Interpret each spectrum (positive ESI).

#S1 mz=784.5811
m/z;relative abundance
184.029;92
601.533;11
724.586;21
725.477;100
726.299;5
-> Tentative composition C44H83NO8P+. Retention time: 54.3 min.

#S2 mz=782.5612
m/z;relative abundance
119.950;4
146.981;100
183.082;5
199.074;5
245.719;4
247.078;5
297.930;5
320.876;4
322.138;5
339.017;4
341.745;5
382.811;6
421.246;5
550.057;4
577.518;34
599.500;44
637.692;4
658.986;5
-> Likely the lipid PC 34:1 (C42H82NO8P, [M+Na]+). Retention time: 54.4 min.
Peak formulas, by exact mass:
421.246 C22H39NaO4P+
322.138 C11H26NNaO6P+
146.981 C2H5NaO4P+

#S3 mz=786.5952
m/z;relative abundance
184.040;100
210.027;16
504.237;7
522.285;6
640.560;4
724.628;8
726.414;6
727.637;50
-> Tentative composition C44H85NO8P+. Retention time: 54.6 min.

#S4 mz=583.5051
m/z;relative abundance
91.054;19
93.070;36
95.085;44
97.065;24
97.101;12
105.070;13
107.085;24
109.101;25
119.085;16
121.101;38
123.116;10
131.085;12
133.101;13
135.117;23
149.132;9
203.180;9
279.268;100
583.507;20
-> Tentative composition C39H67O3+. Retention time: 54.8 min.
Peak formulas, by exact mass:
583.507 C39H67O3+ precursor
279.268 C19H35O+
203.180 C15H23+
149.132 C11H17+
135.117 C10H15+
133.101 C10H13+
131.085 C10H11+
123.116 C9H15+
121.101 C9H13+
119.085 C9H11+
109.101 C8H13+
107.085 C8H11+
105.070 C8H9+
97.101 C7H13+
97.065 C6H9O+
95.085 C7H11+
93.070 C7H9+
91.054 C7H7+

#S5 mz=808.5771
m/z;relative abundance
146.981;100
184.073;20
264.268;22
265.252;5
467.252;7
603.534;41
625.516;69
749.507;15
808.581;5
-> A weak lead: PC 36:2, C44H84NO8P, [M+Na]+. This scan alone may not settle the call. Retention time: 54.9 min.
Peak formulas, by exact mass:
808.581 C44H84NNaO8P+ precursor
749.507 C41H75NaO8P+ (loss of C3H9N)
467.252 C23H41NaO6P+
265.252 C18H33O+
264.268 C18H34N+
146.981 C2H5NaO4P+

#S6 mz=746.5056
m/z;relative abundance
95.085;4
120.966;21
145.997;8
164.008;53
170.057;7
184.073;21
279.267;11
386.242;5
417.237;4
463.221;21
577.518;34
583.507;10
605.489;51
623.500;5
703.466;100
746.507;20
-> Tentative composition C41H74NNaO7P+. Class: Glycerophospholipids. This scan alone may not settle the call. Retention time: 55.0 min.
Peak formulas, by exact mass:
746.507 C41H74NNaO7P+ precursor
703.466 C39H69NaO7P+ (loss of C2H5N)
463.221 C23H37NaO6P+
386.242 C18H38NNaO4P+
279.267 C19H35O+
164.008 C2H8NNaO4P+
145.997 C2H6NNaO3P+
95.085 C7H11+

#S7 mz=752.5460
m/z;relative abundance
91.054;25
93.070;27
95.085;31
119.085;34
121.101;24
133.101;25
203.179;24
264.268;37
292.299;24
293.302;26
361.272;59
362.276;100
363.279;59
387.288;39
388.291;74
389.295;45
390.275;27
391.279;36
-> Tentative composition C43H77NO7P+. The selected precursor is its M+2 isotope peak. Retention time: 55.0 min.

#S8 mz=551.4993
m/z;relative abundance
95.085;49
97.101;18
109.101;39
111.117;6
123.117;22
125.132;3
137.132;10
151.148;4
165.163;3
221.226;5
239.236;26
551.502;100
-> Ion formula C35H67O4+; adduct and structure open. Retention time: 55.1 min.
Peak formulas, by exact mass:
551.502 C35H67O4+ precursor
239.236 C16H31O+
221.226 C16H29+
165.163 C12H21+
151.148 C11H19+
137.132 C10H17+
125.132 C9H17+
123.117 C9H15+
111.117 C8H15+
109.101 C8H13+
97.101 C7H13+
95.085 C7H11+

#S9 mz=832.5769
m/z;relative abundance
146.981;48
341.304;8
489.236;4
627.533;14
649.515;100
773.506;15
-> A weak lead: PC 38:4, C46H84NO8P, [M+Na]+. Retention time: 55.2 min.
Peak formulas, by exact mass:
773.506 C43H75NaO8P+ (loss of C3H9N)
489.236 C25H39NaO6P+
341.304 C21H41O3+
146.981 C2H5NaO4P+

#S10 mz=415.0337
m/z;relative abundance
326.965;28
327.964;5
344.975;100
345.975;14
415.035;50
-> Likely inorganic or metal-containing ion. Retention time: 55.2 min.

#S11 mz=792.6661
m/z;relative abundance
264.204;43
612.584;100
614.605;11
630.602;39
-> Likely the lipid HexCer 42:2;O2 (C48H91NO8, [M+H-H2O]+). This scan alone may not settle the call. Retention time: 55.3 min.
Peak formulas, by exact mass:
630.602 C38H80NO5+ (loss of C10H10O2)
614.605 C38H80NO4+ (loss of C10H10O3)
612.584 C42H76O2+•

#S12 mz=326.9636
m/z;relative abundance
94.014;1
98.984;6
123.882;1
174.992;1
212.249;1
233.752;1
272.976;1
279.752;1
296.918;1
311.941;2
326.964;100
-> Likely inorganic or metal-containing ion. This scan alone may not settle the call. Retention time: 55.4 min.

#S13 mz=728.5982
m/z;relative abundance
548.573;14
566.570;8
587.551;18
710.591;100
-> Tentative composition C42H82NO8+. Retention time: 55.4 min.
Peak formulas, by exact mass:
710.591 C42H80NO7+ (loss of H2O)
548.573 C37H74NO+ (loss of C5H8O7)

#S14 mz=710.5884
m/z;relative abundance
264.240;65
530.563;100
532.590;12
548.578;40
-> Tentative composition C42H80NO7+. This scan alone may not settle the call. Retention time: 55.5 min.

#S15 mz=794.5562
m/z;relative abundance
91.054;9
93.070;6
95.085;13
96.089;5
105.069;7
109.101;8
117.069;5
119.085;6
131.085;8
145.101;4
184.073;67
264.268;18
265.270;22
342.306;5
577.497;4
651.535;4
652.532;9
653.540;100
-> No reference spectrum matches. Formula: undetermined. Mass differences fit C2H8NO4P to 653.540. Low-mass fragments fit 131.085 C10H11+, 119.085 C9H11+, 109.101 C8H13+, 105.069 C8H9+, 95.085 C7H11+, 93.070 C7H9+, 91.054 C7H7+. Retention time: 55.5 min.

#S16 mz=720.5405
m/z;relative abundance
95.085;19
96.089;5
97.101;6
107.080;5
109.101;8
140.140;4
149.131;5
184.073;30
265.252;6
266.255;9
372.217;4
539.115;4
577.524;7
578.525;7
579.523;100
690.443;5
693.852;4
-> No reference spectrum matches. Formula: undetermined. Mass differences fit C2H8NO4P to 579.523. Low-mass fragments fit 109.101 C8H13+, 97.101 C7H13+, 95.085 C7H11+. Retention time: 55.5 min.

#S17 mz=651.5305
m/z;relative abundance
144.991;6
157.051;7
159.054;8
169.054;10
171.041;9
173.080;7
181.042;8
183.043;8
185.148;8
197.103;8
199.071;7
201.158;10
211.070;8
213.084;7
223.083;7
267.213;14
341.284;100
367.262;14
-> C43H71O4+; most likely C43H72O5 as [M+H-H2O]+. No structure assigned. This scan alone may not settle the call. Retention time: 55.5 min.
Peak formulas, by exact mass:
367.262 C25H35O2+
341.284 C24H37O+
183.043 C12H7O2+
173.080 C8H13O4+

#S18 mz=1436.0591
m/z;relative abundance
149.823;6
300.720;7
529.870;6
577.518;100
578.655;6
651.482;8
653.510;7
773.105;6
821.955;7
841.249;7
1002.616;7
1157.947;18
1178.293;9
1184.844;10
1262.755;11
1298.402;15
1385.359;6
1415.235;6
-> Tentative composition C78H153N2O16P2+. Another ion of the same compound would help confirm this. Much of the strong signal is not assigned to this ion. Retention time: 55.6 min.

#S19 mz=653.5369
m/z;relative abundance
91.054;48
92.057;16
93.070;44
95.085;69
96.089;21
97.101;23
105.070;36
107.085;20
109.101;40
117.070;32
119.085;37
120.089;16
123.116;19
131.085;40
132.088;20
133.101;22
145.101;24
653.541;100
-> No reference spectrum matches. Formula: undetermined. Low-mass fragments fit 145.101 C11H13+, 133.101 C10H13+, 131.085 C10H11+, 123.116 C9H15+, 119.085 C9H11+, 117.070 C9H9+, 109.101 C8H13+, 107.085 C8H11+, 105.070 C8H9+, 97.101 C7H13+, 95.085 C7H11+, 93.070 C7H9+, 91.054 C7H7+. Possible markers: 91.054 (benzyl or tropylium). Retention time: 55.7 min.

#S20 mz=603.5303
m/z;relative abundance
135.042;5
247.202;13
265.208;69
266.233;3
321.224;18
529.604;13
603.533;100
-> Ion formula C39H71O4+; adduct and structure open. This scan alone may not settle the call. Retention time: 55.9 min.

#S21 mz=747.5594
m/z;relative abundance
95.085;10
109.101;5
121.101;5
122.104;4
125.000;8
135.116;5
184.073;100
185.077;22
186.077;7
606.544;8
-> Tentative composition C40H80N2O8P+. This scan alone may not settle the call. Retention time: 56.0 min.
Peak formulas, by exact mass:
606.544 C38H72NO4+ (loss of C2H8NO4P)
184.073 C5H15NO4P+
135.116 C10H15+
125.000 C2H6O4P+
121.101 C9H13+
109.101 C8H13+
95.085 C7H11+

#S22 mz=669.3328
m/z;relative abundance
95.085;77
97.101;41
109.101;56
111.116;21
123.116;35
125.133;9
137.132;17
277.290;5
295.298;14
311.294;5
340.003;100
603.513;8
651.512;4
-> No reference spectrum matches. Formula: undetermined. Low-mass fragments fit 137.132 C10H17+, 125.133 C9H17+, 123.116 C9H15+, 111.116 C8H15+, 109.101 C8H13+, 97.101 C7H13+, 95.085 C7H11+. Retention time: 56.1 min.

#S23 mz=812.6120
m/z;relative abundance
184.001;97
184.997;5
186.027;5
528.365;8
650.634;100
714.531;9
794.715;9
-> A weak lead: PC 36:0, C44H88NO8P, [M+Na]+. This scan alone may not settle the call. Retention time: 56.1 min.
Peak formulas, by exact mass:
528.365 C25H55NO8P+
184.997 C5H7NaO4P+

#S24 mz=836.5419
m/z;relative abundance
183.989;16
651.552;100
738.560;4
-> Tentative composition C46H79NO10P+. This scan alone may not settle the call. Retention time: 56.2 min.
Peak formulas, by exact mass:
651.552 C40H75O6+ (loss of C6H4NO4P)

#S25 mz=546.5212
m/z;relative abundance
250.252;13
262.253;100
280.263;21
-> A weak lead: Cer 36:2;O2, C36H69NO3, [M+H-H2O]+. Retention time: 56.2 min.
Peak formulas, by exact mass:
280.263 C18H34NO+
262.253 C18H32N+
250.252 C17H32N+

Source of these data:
Organism: Mus musculus
Instrument: LTQ Orbitrap Velos
Treatment: wild-type West Nile virus
Time: 4 days
Method: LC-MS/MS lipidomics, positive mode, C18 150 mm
Material: brain cortex
Extract: MPLEx chloroform/methanol, lipid phase
Strain: C57BL/6J
Data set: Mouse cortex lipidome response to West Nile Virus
